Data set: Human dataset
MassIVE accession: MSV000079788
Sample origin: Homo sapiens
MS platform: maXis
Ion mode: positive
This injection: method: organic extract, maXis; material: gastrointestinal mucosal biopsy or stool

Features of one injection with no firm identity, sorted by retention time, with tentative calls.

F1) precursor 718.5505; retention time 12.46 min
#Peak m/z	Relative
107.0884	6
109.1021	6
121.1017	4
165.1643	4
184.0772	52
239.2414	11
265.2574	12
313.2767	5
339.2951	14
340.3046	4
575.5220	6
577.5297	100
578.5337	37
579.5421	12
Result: Losses from the precursor: C2H8NO4P to 577.5297. Low-mass fragments fit 109.1021 C8H13+. No formula scored well. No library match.

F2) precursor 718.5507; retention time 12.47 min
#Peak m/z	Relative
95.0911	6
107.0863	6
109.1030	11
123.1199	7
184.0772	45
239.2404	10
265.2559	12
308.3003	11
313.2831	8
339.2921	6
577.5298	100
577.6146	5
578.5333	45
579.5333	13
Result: Losses from the precursor: C2H8NO4P to 577.5298. Low-mass fragments fit 107.0863 C8H11+. No formula scored well. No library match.

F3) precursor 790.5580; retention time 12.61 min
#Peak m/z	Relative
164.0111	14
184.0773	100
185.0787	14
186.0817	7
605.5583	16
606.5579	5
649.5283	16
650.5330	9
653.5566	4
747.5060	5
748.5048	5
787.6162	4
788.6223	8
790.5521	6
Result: Best ion formula, uncertain: C42H81NO10P+.

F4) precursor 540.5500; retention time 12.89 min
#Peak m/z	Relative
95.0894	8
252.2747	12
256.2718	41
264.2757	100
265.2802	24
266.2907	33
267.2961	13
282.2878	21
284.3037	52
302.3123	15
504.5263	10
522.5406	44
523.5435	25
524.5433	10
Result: Losses from the precursor: H2O to 522.5406, 2 H2O to 504.5263. No formula scored well. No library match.

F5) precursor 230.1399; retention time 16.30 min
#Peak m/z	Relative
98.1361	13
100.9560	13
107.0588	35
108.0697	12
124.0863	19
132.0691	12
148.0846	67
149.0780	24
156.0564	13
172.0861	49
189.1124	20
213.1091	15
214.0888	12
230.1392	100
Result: The ion is C12H16N5+. A better scan would help confirm this. Some main peaks are unassigned, so the spectrum may be mixed.

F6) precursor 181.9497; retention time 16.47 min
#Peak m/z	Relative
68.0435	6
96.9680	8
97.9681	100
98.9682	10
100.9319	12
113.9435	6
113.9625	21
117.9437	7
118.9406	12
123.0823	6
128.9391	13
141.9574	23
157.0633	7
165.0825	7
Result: Reads as inorganic or metal-containing ion.
